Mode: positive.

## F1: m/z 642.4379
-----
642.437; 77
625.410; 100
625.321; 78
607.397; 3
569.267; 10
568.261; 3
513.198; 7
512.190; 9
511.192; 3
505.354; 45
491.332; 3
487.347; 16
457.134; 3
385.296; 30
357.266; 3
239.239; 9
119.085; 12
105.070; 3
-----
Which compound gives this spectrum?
Losses from the precursor: NH3 to 625.410. Small ions: 119.085 C9H11+. No formula scored well. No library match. tR 4.6 min.

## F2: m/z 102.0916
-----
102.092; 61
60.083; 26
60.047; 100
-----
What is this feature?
Best ion formula, uncertain: C5H12NO+. tR 5.2 min.

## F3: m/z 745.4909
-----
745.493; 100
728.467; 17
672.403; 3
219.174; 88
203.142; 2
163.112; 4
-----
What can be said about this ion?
[M+NH4]+ of C44H61N3O6; best candidate, uncertain: CC(C)(C)c1cc(Cn2c(=O)n(Cc3cc(C(C)(C)C)c(O)c(C(C)(C)C)c3)c(=O)n(Cc3cc(C(C)(C)C)c(O)c(C(C)(C)C)c3)c2=O)ccc1O. Class: Benzene and substituted derivatives. tR 4.2 min.
Structure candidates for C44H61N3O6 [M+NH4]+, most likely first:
CC(C)(C)c1cc(Cn2c(=O)n(Cc3cc(C(C)(C)C)c(O)c(C(C)(C)C)c3)c(=O)n(Cc3cc(C(C)(C)C)c(O)c(C(C)(C)C)c3)c2=O)ccc1O, p=0.67
other, p=0.33

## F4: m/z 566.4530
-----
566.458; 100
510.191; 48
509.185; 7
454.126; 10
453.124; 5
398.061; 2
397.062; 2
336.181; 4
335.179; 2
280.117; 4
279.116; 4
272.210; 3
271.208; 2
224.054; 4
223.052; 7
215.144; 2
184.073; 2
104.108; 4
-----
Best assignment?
Best ion formula, uncertain: C30H65NO6P+. tR 4.7 min.

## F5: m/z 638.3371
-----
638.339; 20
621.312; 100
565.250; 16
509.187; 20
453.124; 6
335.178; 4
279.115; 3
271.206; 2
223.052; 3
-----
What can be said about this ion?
Best ion formula, uncertain: C33H54NO7P2+. tR 4.6 min.
Structure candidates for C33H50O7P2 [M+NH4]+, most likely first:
CC(C)(C)c1ccc(OP2OCC3(CO2)COP(=O)(Oc2ccc(C(C)(C)C)cc2C(C)(C)C)OC3)c(C(C)(C)C)c1, p=0.39
other, p=0.61

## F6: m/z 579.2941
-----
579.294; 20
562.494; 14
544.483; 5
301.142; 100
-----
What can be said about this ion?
Best ion formula, uncertain: C32H44NaO8+. A better scan would help confirm this. tR 4.9 min.

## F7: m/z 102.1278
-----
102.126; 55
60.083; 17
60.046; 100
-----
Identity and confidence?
Best ion formula, uncertain: C6H16N+. tR 4.9 min.

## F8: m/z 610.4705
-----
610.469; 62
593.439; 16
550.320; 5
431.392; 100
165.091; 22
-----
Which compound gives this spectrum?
Best ion formula, uncertain: C35H64NO7+. A better scan would help confirm this. tR 5.0 min.

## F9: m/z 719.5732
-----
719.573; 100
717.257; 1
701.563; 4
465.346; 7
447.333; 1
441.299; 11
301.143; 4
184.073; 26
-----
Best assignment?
Losses from the precursor: H2O to 701.563. Likely formula C39H79N2O7P ([M+H]+, ion C39H80N2O7P+). A better scan would help confirm this. tR 4.8 min.

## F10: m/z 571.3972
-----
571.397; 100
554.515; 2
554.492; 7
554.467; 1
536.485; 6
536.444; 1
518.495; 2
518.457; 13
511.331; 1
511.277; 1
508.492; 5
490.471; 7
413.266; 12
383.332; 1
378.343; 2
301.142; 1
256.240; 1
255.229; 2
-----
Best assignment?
Best ion formula, uncertain: C33H56NaO6+. Another ion of the same compound would help confirm this. tR 4.2 min.

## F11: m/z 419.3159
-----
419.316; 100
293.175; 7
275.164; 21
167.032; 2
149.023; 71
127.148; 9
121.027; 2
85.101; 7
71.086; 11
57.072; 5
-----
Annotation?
Likely Diisononyl phthalate, CC(C)CCCCCCOC(=O)c1ccccc1C(=O)OCCCCCCC(C)C or a close isomer (C26H42O4, [M+H]+). tR 4.9 min.
Structure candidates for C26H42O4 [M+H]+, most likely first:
Diisononyl phthalate, CC(C)CCCCCCOC(=O)c1ccccc1C(=O)OCCCCCCC(C)C, p=0.76
Bis(3,5,5-trimethylhexyl) phthalate, CC(CCOC(=O)c1ccccc1C(=O)OCCC(C)CC(C)(C)C)CC(C)(C)C, p=0.08
other, p=0.16

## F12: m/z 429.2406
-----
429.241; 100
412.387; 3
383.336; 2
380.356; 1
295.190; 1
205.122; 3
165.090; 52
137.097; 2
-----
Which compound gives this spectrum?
Best ion formula, uncertain: C24H38KO4+. Another ion of the same compound would help confirm this. tR 5.0 min.

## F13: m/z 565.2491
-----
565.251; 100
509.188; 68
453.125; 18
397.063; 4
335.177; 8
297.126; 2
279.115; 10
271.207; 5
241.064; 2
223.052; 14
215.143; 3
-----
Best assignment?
Main product ions: 453.125 C21H27O7P2+, 279.115 C15H20O3P+, 223.052 C11H12O3P+. Best ion formula, uncertain: C29H43O7P2+. tR 4.7 min.

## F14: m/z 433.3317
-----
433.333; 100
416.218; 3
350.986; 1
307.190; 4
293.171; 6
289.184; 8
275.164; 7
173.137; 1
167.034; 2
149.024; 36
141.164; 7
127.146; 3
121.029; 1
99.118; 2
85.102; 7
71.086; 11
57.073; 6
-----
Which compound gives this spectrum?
Likely formula C27H44O4 ([M+H]+, ion C27H45O4+). A better scan would help confirm this. tR 5.0 min.
Structure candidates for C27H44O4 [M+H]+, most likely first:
2-O-decyl 1-O-nonyl benzene-1,2-dicarboxylate, CCCCCCCCCCOC(=O)c1ccccc1C(=O)OCCCCCCCCC, p=0.13
other, p=0.87

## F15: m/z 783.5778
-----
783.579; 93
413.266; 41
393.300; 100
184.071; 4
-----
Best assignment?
Likely formula C46H80O8 ([M+Na]+, ion C46H80NaO8+). tR 4.1 min.

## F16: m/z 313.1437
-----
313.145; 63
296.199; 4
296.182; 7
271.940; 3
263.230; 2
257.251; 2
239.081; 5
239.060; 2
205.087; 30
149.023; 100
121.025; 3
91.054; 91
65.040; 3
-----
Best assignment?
Likely Benzyl butyl phthalate, CCCCOC(=O)c1ccccc1C(=O)OCc1ccccc1 or a close isomer (C19H20O4, [M+H]+). Class: Benzene and substituted derivatives. tR 5.1 min.
Structure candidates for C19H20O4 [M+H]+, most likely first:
Benzyl butyl phthalate, CCCCOC(=O)c1ccccc1C(=O)OCc1ccccc1, p=0.45
other, p=0.55

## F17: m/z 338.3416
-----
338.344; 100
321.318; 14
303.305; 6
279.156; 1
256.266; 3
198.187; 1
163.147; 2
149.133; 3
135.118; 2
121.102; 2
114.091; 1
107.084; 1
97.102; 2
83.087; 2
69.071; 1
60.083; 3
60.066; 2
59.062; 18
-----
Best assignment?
Small ions: 121.102 C9H13+, 97.102 C7H13+. No formula scored well. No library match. tR 4.3 min.

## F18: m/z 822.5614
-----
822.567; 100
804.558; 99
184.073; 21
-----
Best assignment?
Peaks explained: 804.558 C46H79NO8P+, 184.073 C5H15NO4P+. Likely the lipid PC 38:6;O (C46H80NO9P, [M+H]+). tR 4.5 min.

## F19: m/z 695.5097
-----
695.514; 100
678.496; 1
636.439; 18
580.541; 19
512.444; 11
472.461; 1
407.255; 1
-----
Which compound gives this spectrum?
Ion formula C37H73N2NaO6P+; adduct and structure open. Class: Sphingolipids. tR 4.5 min.

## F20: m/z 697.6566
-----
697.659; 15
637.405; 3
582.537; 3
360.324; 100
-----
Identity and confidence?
Best ion formula, uncertain: C44H86N2NaO2+. tR 4.5 min.

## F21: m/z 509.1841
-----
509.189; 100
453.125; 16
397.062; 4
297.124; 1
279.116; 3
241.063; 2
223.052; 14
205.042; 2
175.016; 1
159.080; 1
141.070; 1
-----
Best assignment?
Reads as metal adduct ion. tR 4.7 min.

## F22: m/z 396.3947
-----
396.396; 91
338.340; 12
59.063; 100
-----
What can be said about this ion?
Best ion formula, uncertain: C24H50N3O+. Another ion of the same compound would help confirm this. tR 4.5 min.

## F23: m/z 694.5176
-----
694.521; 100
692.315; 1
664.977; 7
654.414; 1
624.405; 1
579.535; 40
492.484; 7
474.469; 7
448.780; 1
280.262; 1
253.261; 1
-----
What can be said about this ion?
Tentative formulas, best first: C40H73NO6P+ (score 0.29, explains 60%). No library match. tR 5.1 min.

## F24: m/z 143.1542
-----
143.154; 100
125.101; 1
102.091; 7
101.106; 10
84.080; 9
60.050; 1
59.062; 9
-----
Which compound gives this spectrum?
Losses from the precursor: C3H6 to 101.106, C3H9N to 84.080. Best ion formula, uncertain: C8H19N2+. This spectrum alone may not be enough to confirm it. tR 5.2 min.

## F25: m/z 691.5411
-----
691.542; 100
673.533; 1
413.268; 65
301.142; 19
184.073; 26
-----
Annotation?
Tentative formulas, best first: C37H76N2O7P+ (score 0.86, explains 89%); C44H71N2O4+ (score 0.14, explains 95%). Top candidate: [M+H]+ of C37H75N2O7P. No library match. tR 4.8 min.

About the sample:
Organism or sample type: Homo sapiens
Clinical group: Pre-diabetic
Method: reversed-phase LC-MS QTOF positive mode
Material: plasma
Neuropathy: no neuropathy
Study: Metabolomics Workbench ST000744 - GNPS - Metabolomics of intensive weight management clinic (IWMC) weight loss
